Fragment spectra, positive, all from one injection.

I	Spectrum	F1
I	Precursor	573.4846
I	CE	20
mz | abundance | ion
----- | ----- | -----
137.061 | 89 | C8H9O2+
236.169 | 59 | 
249.186 | 60 | C16H25O2+
361.300 | 65 | 
375.325 | 159 | C25H43O2+
387.321 | 61 | C26H43O2+
389.307 | 284 | C25H41O3+
397.312 | 91 | 
399.313 | 83 | 
403.328 | 416 | 
404.338 | 59 | 
537.448 | 113 | 
537.470 | 99 | C37H61O2+ (2 H2O lost)
538.463 | 81 | 
555.479 | 1000 | C37H63O3+ (H2O lost)
556.481 | 369 | 
556.502 | 130 | 
557.480 | 69 | 
//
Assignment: Best ion formula, uncertain: C37H65O4+. Observed at 4.9 min.

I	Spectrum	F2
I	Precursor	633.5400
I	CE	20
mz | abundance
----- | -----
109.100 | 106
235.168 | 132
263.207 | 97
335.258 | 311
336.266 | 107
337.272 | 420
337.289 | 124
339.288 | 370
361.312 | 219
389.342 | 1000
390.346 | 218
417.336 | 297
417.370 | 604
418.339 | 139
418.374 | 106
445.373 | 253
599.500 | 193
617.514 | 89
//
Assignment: Unknown. Observed at 4.9 min.

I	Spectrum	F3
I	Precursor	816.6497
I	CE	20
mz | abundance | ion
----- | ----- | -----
184.073 | 67 | 
245.227 | 54 | C18H29+
262.253 | 250 | C18H32N+
263.255 | 90 | 
280.263 | 269 | C18H34NO+
298.272 | 101 | C18H36NO2+
356.354 | 41 | C22H46NO2+
600.560 | 49 | C36H74NO5+
618.573 | 112 | 
619.575 | 59 | C44H75O+
636.591 | 887 | C40H78NO4+
637.597 | 432 | 
638.599 | 125 | 
654.598 | 1000 | C40H80NO5+
655.605 | 455 | C44H79O3+
656.622 | 56 | C40H82NO5+
//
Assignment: Tentatively the lipid HexCer 40:1;O4 (C46H89NO10, [M+H]+). Observed at 4.8 min.

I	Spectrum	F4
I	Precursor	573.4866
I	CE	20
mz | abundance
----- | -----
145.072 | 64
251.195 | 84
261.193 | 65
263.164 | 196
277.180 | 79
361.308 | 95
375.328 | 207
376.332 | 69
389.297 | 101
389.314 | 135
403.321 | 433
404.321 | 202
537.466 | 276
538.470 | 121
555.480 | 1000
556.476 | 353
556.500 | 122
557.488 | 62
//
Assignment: Precursor loses H2O to 555.480, 2 H2O to 537.466. Observed at 4.9 min.

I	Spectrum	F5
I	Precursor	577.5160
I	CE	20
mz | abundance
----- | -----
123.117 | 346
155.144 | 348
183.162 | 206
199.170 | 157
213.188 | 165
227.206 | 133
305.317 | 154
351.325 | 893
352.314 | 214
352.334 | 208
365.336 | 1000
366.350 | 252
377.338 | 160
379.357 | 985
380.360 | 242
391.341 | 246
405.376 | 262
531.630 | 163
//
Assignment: Small ions: 123.117 C9H15+. Observed at 4.8 min.

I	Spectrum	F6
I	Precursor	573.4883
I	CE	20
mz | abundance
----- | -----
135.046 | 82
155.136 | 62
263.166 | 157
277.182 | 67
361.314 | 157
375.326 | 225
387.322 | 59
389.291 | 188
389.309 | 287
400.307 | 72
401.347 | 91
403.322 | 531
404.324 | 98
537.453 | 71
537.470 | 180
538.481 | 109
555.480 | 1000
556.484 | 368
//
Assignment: Precursor loses H2O to 555.480, 2 H2O to 537.470. Candidate ion formulas, none certain: C37H65O4+, score 0.87. Under C37H65O4+: fragments: 555.480 C37H63O3+, 537.470 C37H61O2+, 403.322 C26H43O3+, 389.309 C25H41O3+, 387.322 C26H43O2+, 375.326 C25H43O2+, 361.314 C24H41O2+, 277.182 C17H25O3+, 263.166 C16H23O3+, 135.046 C8H7O2+. Observed at 4.9 min.

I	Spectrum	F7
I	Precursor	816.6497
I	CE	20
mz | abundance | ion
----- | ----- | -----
184.073 | 133 | 
186.078 | 41 | 
252.257 | 54 | 
262.254 | 244 | C18H32N+
263.234 | 52 | C18H31O+
263.259 | 53 | 
280.265 | 236 | C18H34NO+
281.272 | 92 | 
398.353 | 46 | 
618.598 | 114 | C44H76N+
620.596 | 64 | C40H78NO3+
636.592 | 907 | C40H78NO4+
637.596 | 381 | 
640.691 | 51 | 
654.606 | 1000 | C40H80NO5+
655.595 | 341 | C40H79O6+
655.622 | 186 | C41H83O5+
656.605 | 190 | C43H78NO3+
//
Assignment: Tentatively the lipid HexCer 40:1;O4 (C46H89NO10, [M+H]+). Observed at 4.9 min.

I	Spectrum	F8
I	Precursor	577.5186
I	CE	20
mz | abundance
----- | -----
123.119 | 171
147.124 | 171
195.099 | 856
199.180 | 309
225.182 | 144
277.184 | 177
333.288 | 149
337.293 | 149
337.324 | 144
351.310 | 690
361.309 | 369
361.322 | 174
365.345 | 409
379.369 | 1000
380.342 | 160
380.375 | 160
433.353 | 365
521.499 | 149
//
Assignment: Small ions: 147.124 C5H15N4O+. Observed at 4.9 min.

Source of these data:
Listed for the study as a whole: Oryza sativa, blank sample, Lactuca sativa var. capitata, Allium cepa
Instrument: Waters Xevo G2 Q-Tof
Sample metadata: tissue: shoot system; organism: Houttuynia cordata
Dataset: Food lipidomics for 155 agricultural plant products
